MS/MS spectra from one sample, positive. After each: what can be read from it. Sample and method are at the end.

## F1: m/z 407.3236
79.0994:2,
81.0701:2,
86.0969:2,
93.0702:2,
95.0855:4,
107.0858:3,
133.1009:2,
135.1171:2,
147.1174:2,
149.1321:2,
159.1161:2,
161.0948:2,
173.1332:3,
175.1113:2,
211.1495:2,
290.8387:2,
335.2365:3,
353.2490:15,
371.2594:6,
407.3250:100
Low-mass fragments fit 173.1332 C13H17+, 149.1321 C11H17+, 147.1174 C11H15+, 135.1171 C10H15+, 133.1009 C10H13+, 107.0858 C8H11+, 95.0855 C7H11+, 93.0702 C7H9+, 86.0969 C5H12N+, 81.0701 C6H9+. No confident formula. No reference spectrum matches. tR 4.8 min.

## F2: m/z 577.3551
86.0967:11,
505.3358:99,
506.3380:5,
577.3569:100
Low-mass fragments fit 86.0967 C5H12N+. No confident formula. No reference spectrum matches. tR 4.9 min.

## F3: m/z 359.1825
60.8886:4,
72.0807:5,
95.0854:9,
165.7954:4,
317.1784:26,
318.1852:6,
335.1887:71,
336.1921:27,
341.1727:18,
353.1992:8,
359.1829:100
Tentative composition C19H28NaO5+. tR 4.9 min.

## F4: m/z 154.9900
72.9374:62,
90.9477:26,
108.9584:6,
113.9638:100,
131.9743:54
Reads as inorganic or metal-containing ion. (p = 0.80). tR 5.0 min.

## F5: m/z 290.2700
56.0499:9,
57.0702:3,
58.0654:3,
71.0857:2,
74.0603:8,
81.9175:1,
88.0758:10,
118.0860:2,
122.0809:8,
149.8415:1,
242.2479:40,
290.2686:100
C16H36NO3+; most likely C16H35NO3 as [M+H]+. No structure assigned. Likely class: Organonitrogen compounds. (p = 0.89). tR 5.0 min.
Structure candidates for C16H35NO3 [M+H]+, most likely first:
N,N-bis(2-hydroxyethyl)dodecan-1-amine oxide, CCCCCCCCCCCC[N+]([O-])(CCO)CCO 0.49
none of these 0.51
Peak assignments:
56.0499 C3H6N+
57.0702 C4H9+
58.0654 C3H8N+
71.0857 C5H11+
74.0603 C3H8NO+
88.0758 C4H10NO+
118.0860 C5H12NO2+
122.0809 C4H12NO3+
242.2479 C15H32NO+ (CH4O2 lost)
290.2686 C16H36NO3+ (precursor)

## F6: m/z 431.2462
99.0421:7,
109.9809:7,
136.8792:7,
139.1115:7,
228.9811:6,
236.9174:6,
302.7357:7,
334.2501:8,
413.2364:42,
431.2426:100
Losses from the precursor: H2O to 413.2364. Low-mass fragments fit 139.1115 C9H15O+. No confident formula. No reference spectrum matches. tR 5.1 min.

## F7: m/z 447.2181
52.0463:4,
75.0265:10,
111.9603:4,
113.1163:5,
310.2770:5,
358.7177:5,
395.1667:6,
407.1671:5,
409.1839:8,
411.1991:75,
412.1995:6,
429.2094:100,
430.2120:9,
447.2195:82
Losses from the precursor: H2O to 429.2094. Candidate ion formulas, none certain: C19H36NaO10+ (score 0.39, explains 53%); C25H35O5S+ (score 0.31, explains 60%). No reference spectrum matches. tR 5.1 min.

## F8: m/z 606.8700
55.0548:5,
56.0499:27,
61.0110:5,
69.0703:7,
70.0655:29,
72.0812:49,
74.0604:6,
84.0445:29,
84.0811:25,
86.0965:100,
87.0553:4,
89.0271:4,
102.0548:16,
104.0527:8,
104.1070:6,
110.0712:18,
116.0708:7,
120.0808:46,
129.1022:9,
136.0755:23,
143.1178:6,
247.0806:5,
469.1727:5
Low-mass fragments fit 143.1178 C7H15N2O+, 136.0755 C8H10NO+, 129.1022 C6H13N2O+, 120.0808 C8H10N+, 116.0708 C5H10NO2+, 110.0712 C5H8N3+, 104.1070 C5H14NO+, 102.0548 C4H8NO2+, 86.0965 C5H12N+, 84.0811 C5H10N+, 84.0445 C4H6NO+, 74.0604 C3H8NO+, 72.0812 C4H10N+, 70.0655 C4H8N+, 69.0703 C5H9+, 56.0499 C3H6N+. No confident formula. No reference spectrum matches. tR 5.1 min.

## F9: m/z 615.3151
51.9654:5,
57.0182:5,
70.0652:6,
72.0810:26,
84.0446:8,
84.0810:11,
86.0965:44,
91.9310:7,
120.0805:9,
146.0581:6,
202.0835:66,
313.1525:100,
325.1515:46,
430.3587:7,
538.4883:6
[M+Na]+ of C33H44N4O6; best candidate, uncertain: Urobilinogen, CCC1=C(C)C(Cc2[nH]c(Cc3[nH]c(CC4NC(=O)C(C)=C4CC)c(C)c3CCC(=O)O)c(CCC(=O)O)c2C)NC1=O. Likely class: Tetrapyrroles and derivatives. (p = 0.55). tR 5.1 min.
Structure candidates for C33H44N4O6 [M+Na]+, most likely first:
Urobilinogen, CCC1=C(C)C(Cc2[nH]c(Cc3[nH]c(CC4NC(=O)C(C)=C4CC)c(C)c3CCC(=O)O)c(CCC(=O)O)c2C)NC1=O 0.55
CCC1=C(C)C(Cc2[nH]c(Cc3[nH]c(CC4NC(=O)C(CC)=C4C)c(C)c3CCC(=O)O)c(CCC(=O)O)c2C)NC1=O 0.10
none of these 0.35
Peak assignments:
70.0652 C4H8N+
72.0810 C4H10N+
84.0446 C4H6NO+
84.0810 C5H10N+
86.0965 C5H12N+
120.0805 C8H10N+
146.0581 C7H9NNaO+
202.0835 C10H13NNaO2+
313.1525 C16H22N2NaO3+

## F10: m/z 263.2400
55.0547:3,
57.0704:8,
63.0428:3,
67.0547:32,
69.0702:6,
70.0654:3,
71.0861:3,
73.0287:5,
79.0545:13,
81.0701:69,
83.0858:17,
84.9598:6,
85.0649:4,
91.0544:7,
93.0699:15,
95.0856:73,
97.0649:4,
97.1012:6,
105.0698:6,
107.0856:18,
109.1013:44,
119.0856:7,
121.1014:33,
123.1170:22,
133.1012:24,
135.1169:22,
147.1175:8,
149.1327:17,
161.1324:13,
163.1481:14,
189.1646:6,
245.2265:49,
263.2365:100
Low-mass fragments fit 57.0704 C4H9+. No confident formula. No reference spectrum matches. tR 5.1 min.

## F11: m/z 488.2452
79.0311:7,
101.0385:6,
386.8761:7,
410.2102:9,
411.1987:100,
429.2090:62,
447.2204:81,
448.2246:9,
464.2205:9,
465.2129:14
Low-mass fragments fit 101.0385 C8H5+. Candidate ion formulas, none certain: C27H38NO5S+ (score 0.09, explains 68%). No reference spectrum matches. tR 5.1 min.

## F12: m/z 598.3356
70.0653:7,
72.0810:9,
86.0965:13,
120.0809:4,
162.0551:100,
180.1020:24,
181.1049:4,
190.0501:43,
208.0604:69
Low-mass fragments fit 86.0965 C5H12N+, 72.0810 C4H10N+, 70.0653 C4H8N+. No confident formula. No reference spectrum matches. tR 5.2 min.

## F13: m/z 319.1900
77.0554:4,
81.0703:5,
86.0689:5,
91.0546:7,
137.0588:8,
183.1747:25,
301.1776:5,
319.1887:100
Tentative composition C19H27O4+. (p = 0.89). tR 5.2 min.
Structure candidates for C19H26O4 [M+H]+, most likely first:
4-Methoxyestriol, COc1c(O)ccc2c1CCC1C2CCC2(C)C(O)C(O)CC12 0.11
2-Methoxyestriol, COc1cc2c(cc1O)CCC1C2CCC2(C)C(O)C(O)CC12 0.08
3,4,17-trihydroxy-9,10-seconandrost-1,3,5(10)-triene-9-one, Cc1ccc(O)c(O)c1CCC1C(=O)CCC2(C)C(O)CCC12 0.05
none of these 0.76
Peak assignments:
81.0703 C6H9+
91.0546 C7H7+
183.1747 C12H23O+
319.1887 C19H27O4+ (precursor)

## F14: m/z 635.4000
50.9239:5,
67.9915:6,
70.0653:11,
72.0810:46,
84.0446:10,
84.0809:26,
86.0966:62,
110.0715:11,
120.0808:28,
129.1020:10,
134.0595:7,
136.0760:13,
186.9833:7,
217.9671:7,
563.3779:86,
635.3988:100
Low-mass fragments fit 136.0760 C8H10NO+, 129.1020 C6H13N2O+, 120.0808 C8H10N+, 110.0715 C5H8N3+, 86.0966 C5H12N+, 84.0809 C5H10N+, 84.0446 C4H6NO+, 72.0810 C4H10N+, 70.0653 C4H8N+. No confident formula. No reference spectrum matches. tR 5.2 min.

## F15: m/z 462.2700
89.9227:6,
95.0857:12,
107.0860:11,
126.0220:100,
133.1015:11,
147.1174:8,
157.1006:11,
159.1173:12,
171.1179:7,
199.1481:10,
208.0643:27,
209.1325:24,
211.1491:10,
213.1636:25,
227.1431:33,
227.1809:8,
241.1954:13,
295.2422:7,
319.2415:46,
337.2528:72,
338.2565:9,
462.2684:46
Low-mass fragments fit 159.1173 C12H15+, 147.1174 C11H15+, 133.1015 C10H13+, 107.0860 C8H11+, 95.0857 C7H11+. No confident formula. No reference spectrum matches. tR 5.2 min.

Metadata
Organism: Mus musculus
Mass spectrometer: Q Exactive
Preparation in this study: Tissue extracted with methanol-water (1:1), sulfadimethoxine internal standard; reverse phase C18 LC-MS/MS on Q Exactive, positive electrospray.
Material: caecum
Extract: methanol-water (1:1)
Method: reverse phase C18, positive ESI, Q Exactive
Project: ABX 3D Mouse Plates 1-16
Accession: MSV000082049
